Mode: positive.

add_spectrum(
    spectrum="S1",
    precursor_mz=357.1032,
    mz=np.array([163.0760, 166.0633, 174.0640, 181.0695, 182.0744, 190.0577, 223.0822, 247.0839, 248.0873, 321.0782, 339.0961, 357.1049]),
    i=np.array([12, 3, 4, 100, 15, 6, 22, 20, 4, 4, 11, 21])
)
Mass differences fit C6H8O6 to 181.0695. Tentative formulas, best first: C13H17N4O8+ (77% of fragment height); C16H16F3N2O4+ (86% of fragment height). Eluted at 0.9 min.

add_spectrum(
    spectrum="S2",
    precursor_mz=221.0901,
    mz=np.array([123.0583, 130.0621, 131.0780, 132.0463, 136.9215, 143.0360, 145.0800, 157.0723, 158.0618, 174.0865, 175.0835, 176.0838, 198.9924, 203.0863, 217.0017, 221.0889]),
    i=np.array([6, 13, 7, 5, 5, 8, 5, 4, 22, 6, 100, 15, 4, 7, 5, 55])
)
Ion formula C11H13N2O3+; adduct and structure open. This scan alone may not settle the call. Eluted at 0.7 min.

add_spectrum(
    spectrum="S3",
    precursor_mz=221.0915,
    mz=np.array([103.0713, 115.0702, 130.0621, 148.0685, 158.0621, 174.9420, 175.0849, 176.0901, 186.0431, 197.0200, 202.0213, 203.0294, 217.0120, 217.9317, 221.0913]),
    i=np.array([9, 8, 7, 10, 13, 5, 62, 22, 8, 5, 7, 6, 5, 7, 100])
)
Ion formula C11H13N2O3+; adduct and structure open. This scan alone may not settle the call. Eluted at 0.8 min.

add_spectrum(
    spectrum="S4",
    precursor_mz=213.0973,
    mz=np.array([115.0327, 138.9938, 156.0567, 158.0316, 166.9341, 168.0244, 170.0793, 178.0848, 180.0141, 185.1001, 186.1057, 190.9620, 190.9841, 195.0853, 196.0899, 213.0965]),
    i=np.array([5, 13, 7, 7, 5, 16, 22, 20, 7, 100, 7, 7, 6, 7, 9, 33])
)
Ion formula C8H13N4O3+; adduct and structure open. This scan alone may not settle the call. Eluted at 0.7 min.

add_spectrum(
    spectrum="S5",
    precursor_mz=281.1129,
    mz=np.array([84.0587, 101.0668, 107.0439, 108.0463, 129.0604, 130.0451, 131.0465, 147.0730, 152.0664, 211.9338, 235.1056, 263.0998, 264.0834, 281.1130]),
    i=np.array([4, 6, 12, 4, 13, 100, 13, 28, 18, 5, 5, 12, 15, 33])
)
C13H17N2O5+; most likely C13H16N2O5 as [M+H]+. No structure assigned. Much of the strong signal is not assigned to this ion. Eluted at 0.9 min.

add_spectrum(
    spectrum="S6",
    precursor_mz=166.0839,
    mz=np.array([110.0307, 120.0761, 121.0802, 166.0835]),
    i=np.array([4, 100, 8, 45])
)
Tentative formulas, best first: C7H13NNaO2+ (72% of fragment height). Eluted at 0.7 min.

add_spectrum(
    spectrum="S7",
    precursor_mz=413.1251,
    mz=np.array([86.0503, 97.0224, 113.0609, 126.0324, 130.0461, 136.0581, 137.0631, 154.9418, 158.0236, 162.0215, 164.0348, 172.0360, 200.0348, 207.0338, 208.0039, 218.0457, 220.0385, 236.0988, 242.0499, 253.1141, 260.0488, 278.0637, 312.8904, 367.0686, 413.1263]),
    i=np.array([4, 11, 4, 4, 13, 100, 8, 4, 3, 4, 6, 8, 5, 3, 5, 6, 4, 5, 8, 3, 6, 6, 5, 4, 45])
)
C15H21N6O6S+; most likely C15H20N6O6S as [M+H]+. No structure assigned. Likely class: 5'-deoxyribonucleosides. This scan alone may not settle the call. Eluted at 0.8 min.
Possible structures for C15H20N6O6S [M+H]+ (probability): CC(=O)NC(CSCC1OC(n2cnc3c(N)ncnc32)C(O)C1O)C(=O)O (in silico), p=0.20; other, p=0.80
Assigned peaks: 413.1263 C15H21N6O6S+ (precursor); 260.0488 C12H10N3O2S+; 242.0499 C7H8N5O5+; 236.0988 C6H14N5O5+; 164.0348 C8H6NO3+; 162.0215 C5H8NO3S+

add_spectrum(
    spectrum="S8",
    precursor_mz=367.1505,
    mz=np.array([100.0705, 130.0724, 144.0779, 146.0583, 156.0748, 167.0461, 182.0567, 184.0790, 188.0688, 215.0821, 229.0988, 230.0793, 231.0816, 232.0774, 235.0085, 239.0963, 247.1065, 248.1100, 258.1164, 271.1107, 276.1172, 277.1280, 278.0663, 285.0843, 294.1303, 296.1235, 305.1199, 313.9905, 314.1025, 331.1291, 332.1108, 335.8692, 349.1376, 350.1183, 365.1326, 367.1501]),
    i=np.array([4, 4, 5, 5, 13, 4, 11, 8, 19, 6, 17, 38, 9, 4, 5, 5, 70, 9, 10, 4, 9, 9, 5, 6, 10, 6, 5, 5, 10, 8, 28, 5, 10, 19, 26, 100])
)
Tentatively Tryptophan 2-C-mannoside, NC(Cc1c(C2OC(CO)C(O)C(O)C2O)[nH]c2ccccc12)C(=O)O or a related isomer (C17H22N2O7, [M+H]+). Eluted at 0.7 min.
Possible structures for C17H22N2O7 [M+H]+ (probability): Tryptophan 2-C-mannoside, NC(Cc1c(C2OC(CO)C(O)C(O)C2O)[nH]c2ccccc12)C(=O)O, p=0.39; O=C(O)C1Cc2c([nH]c3ccccc23)C(C(O)C(O)C(O)C(O)CO)N1, p=0.09; other, p=0.52
Assigned peaks: 367.1501 C17H23N2O7+ (precursor); 350.1183 C17H20NO7+ (NH3 lost); 349.1376 C17H21N2O6+ (H2O lost); 332.1108 C17H18NO6+ (H2O + NH3 lost); 331.1291 C17H19N2O5+ (2 H2O lost); 314.1025 C17H16NO5+ (2 H2O + NH3 lost); 294.1303 C15H20NO5+ (C2H3NO2 lost); 285.0843 C15H13N2O4+ (C2H10O3 lost); 278.0663 C13H12NO6+ (C4H11NO lost); 247.1065 C13H15N2O3+; 230.0793 C13H12NO3+; 215.0821 C12H11N2O2+; 188.0688 C11H10NO2+; 184.0790 C5H14NO6+; 167.0461 C7H7N2O3+; 146.0583 C9H8NO+

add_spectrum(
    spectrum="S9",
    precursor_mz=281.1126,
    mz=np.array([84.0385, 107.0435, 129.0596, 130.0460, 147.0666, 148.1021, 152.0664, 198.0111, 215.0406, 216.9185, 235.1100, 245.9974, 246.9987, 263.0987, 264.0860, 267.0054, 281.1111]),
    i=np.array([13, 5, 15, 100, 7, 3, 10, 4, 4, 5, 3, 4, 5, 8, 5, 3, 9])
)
Ion formula C13H17N2O5+; adduct and structure open. This scan alone may not settle the call. Much of the strong signal is not assigned to this ion. Eluted at 0.9 min.

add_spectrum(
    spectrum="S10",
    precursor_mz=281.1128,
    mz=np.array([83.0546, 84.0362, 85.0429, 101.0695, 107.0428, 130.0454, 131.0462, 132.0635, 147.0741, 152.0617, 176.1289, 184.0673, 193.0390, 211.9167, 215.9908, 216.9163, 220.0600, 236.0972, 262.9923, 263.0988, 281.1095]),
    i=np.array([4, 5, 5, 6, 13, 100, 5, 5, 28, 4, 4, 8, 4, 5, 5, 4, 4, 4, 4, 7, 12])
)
Ion formula C13H17N2O5+; adduct and structure open. This scan alone may not settle the call. Much of the strong signal is not assigned to this ion. Eluted at 0.9 min.

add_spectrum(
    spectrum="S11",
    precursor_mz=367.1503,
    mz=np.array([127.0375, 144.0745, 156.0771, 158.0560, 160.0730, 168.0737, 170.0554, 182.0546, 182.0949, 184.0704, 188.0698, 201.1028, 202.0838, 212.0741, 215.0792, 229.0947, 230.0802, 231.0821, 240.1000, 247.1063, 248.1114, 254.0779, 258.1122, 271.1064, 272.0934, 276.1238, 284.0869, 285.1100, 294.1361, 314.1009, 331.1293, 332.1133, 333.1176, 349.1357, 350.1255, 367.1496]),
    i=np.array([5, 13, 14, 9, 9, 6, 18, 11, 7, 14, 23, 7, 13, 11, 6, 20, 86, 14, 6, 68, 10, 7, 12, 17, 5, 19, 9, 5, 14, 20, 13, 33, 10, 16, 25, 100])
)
Tentatively Tryptophan 2-C-mannoside, NC(Cc1c(C2OC(CO)C(O)C(O)C2O)[nH]c2ccccc12)C(=O)O or a related isomer (C17H22N2O7, [M+H]+). Eluted at 0.6 min.
Possible structures for C17H22N2O7 [M+H]+ (probability): Tryptophan 2-C-mannoside, NC(Cc1c(C2OC(CO)C(O)C(O)C2O)[nH]c2ccccc12)C(=O)O, p=0.41; O=C(O)C1Cc2c([nH]c3ccccc23)C(C(O)C(O)C(O)C(O)CO)N1, p=0.09; other, p=0.50
Assigned peaks: 367.1496 C17H23N2O7+ (precursor); 350.1255 C17H20NO7+ (NH3 lost); 349.1357 C17H21N2O6+ (H2O lost); 332.1133 C17H18NO6+ (H2O + NH3 lost); 331.1293 C17H19N2O5+ (2 H2O lost); 314.1009 C17H16NO5+ (2 H2O + NH3 lost); 276.1238 C15H18NO4+ (C2H5NO3 lost); 272.0934 C15H14NO4+ (C2H9NO3 lost); 271.1064 C15H15N2O3+ (C2H8O4 lost); 258.1122 C15H16NO3+; 247.1063 C13H15N2O3+; 240.1000 C15H14NO2+; 230.0802 C13H12NO3+; 229.0947 C13H13N2O2+; 215.0792 C12H11N2O2+; 212.0741 C6H14NO7+; 202.0838 C12H12NO2+; 201.1028 C12H13N2O+; 188.0698 C11H10NO2+; 182.0949 C13H12N+; 127.0375 C6H7O3+

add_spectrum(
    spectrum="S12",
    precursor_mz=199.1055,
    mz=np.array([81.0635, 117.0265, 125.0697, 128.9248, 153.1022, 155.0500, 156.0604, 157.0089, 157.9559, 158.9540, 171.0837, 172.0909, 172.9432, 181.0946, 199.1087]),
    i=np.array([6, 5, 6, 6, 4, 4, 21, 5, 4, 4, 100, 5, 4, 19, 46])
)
Ion formula probably C9H15N2O3+. Much of the strong signal is not assigned to this ion. Eluted at 0.6 min.

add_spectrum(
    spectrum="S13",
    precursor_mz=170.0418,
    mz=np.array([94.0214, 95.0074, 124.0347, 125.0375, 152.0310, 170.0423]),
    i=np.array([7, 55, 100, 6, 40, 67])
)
Mass differences fit H2O to 152.0310, CH2O2 to 124.0347. Eluted at 0.8 min.

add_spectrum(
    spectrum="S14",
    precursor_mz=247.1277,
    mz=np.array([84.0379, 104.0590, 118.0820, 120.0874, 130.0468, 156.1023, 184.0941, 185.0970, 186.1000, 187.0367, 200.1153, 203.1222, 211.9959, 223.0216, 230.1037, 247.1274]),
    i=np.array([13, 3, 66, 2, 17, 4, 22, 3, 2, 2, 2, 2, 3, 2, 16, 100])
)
C10H19N2O5+; most likely C10H18N2O5 as [M+H]+. No structure assigned. Eluted at 0.6 min.

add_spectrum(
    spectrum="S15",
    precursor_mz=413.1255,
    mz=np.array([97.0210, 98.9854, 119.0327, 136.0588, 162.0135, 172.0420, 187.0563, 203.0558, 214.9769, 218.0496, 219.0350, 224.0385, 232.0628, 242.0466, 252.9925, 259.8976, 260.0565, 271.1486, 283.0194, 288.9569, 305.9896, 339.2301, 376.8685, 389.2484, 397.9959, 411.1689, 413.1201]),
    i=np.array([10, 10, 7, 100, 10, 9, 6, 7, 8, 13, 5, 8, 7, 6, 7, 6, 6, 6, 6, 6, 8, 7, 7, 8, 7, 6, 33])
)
C15H21N6O6S+; most likely C15H20N6O6S as [M+H]+. No structure assigned. Likely class: 5'-deoxyribonucleosides. This scan alone may not settle the call. Eluted at 0.8 min.
Possible structures for C15H20N6O6S [M+H]+ (probability): CC(=O)NC(CSCC1OC(n2cnc3c(N)ncnc32)C(O)C1O)C(=O)O (in silico), p=0.20; other, p=0.80
Assigned peaks: 413.1201 C15H21N6O6S+ (precursor); 242.0466 C10H12NO4S+; 219.0350 C5H7N4O6+; 172.0420 C7H10NO2S+; 162.0135 C3H4N3O5+; 136.0588 C4H10NO4+; 119.0327 C4H7O4+

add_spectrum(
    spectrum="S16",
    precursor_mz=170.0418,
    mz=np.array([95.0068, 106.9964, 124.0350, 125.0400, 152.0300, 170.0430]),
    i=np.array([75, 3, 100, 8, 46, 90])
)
Mass differences fit H2O to 152.0300, CH2O2 to 124.0350. Eluted at 0.8 min.

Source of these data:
Source: Homo sapiens
Mass spectrometer: maXis
This injection: material: urine; clinical group: healthy
Project: DrugMetabolism
Keywords: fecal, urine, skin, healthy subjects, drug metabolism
